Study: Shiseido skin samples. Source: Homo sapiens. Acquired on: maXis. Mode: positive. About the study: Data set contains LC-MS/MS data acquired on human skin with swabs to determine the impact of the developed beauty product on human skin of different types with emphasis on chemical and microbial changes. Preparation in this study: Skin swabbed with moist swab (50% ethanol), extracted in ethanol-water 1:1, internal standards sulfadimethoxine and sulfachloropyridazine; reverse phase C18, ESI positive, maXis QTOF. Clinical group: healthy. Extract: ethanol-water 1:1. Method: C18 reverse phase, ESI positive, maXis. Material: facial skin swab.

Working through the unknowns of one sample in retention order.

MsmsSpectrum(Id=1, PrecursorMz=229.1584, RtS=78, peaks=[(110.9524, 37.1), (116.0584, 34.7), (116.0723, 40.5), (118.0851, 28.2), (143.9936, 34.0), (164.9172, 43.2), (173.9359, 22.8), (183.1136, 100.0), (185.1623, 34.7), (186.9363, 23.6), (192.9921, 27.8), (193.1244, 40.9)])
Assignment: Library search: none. No confident formula. Fragments with one fitting formula: 116.0723 C5H10NO2+.

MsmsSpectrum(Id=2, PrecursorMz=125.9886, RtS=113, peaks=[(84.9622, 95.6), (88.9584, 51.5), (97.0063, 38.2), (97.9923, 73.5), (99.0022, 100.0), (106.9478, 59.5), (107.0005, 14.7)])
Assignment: Best ion formula, uncertain: C3H6Cl2N+. This scan alone may not settle the call.

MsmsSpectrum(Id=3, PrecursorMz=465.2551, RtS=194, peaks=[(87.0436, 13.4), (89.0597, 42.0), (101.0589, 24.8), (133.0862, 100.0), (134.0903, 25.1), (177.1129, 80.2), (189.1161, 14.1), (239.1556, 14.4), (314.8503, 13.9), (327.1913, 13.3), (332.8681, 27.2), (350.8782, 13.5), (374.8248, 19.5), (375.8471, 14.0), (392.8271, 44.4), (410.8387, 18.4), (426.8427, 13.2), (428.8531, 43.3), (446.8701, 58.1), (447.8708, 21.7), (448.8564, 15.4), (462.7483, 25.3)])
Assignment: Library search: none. No confident formula. Fragments with one fitting formula: 89.0597 C4H9O2+, 87.0436 C4H7O2+. Often a marker: 89.0597 (polyethylene glycol unit); isomers are possible.

MsmsSpectrum(Id=4, PrecursorMz=302.2731, RtS=273, peaks=[(95.0861, 2.9), (109.1023, 4.2, "C8H13+"), (138.1156, 3.1), (165.1598, 2.8), (182.0438, 3.8), (183.1766, 9.5, "C12H23O+"), (184.1804, 3.9), (195.1800, 3.3), (200.2032, 7.6, "C12H26NO+"), (207.0218, 3.2), (221.2312, 3.0), (236.2378, 16.4, "C16H30N+ (loss of CH6O3)"), (237.2388, 3.4), (238.2514, 7.8, "C16H32N+ (loss of CH2O2 + H2O)"), (246.2263, 3.8), (248.2352, 4.5, "C17H30N+ (loss of 3 H2O)"), (262.9192, 3.3), (264.2347, 4.9), (266.2475, 100.0, "C17H32NO+ (loss of 2 H2O)"), (267.2507, 18.1), (284.2610, 27.3, "C17H34NO2+ (loss of H2O)"), (285.2603, 4.6)])
Assignment: Tentatively the lipid SPB 17:1;O3 (C17H35NO3, [M+H]+).

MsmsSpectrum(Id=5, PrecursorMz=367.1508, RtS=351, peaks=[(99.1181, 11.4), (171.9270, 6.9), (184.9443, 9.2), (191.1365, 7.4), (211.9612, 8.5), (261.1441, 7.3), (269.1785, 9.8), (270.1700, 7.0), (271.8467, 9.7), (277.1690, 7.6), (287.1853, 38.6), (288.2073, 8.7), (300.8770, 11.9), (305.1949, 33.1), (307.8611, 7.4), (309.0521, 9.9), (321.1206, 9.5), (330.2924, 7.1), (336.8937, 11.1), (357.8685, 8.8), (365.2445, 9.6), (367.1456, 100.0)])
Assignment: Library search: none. No confident formula. Mass differences fit HPO3 to 287.1853. Fragments with one fitting formula: 99.1181 C7H15+.

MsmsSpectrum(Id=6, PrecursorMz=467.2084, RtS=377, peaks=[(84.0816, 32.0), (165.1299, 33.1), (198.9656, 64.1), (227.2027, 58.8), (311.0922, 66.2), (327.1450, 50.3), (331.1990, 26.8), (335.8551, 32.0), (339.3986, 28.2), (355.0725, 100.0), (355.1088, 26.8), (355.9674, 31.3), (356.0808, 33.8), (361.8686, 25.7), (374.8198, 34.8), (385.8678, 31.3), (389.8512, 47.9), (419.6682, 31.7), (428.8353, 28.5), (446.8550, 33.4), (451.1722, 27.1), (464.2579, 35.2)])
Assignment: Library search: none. No confident formula. Fragments with one fitting formula: 84.0816 C5H10N+. Often a marker: 84.0816 (lysine or pipecolate immonium); isomers are possible.

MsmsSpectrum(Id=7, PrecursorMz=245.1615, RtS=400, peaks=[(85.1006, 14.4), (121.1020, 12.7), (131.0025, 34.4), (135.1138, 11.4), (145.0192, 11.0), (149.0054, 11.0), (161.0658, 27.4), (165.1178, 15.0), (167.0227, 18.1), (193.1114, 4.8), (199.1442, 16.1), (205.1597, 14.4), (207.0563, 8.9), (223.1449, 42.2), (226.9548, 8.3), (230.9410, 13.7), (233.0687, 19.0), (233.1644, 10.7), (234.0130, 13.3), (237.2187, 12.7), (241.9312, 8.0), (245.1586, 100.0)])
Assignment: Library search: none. No confident formula. Fragments with one fitting formula: 121.1020 C9H13+, 85.1006 C6H13+.

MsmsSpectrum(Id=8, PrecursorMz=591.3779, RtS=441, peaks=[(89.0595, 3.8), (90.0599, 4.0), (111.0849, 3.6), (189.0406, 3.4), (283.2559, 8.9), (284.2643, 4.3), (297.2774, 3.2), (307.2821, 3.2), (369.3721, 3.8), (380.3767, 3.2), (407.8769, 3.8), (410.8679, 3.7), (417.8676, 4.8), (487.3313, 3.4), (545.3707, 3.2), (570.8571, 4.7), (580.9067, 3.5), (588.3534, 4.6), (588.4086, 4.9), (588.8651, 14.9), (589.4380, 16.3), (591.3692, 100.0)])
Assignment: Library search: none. No confident formula. Mass differences fit CH2O2 to 545.3707. Fragments with one fitting formula: 89.0595 C4H9O2+. Often a marker: 89.0595 (polyethylene glycol unit); isomers are possible.

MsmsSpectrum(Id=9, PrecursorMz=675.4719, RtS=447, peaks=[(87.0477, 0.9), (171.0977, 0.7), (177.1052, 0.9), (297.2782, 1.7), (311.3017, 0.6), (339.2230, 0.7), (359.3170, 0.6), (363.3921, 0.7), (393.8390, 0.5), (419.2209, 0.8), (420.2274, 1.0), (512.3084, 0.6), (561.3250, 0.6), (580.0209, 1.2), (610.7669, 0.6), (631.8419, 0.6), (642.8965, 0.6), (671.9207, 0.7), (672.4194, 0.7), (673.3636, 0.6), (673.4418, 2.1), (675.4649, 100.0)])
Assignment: Best ion formula, uncertain: C34H68NaO11+. Another ion of the same compound would help confirm this.
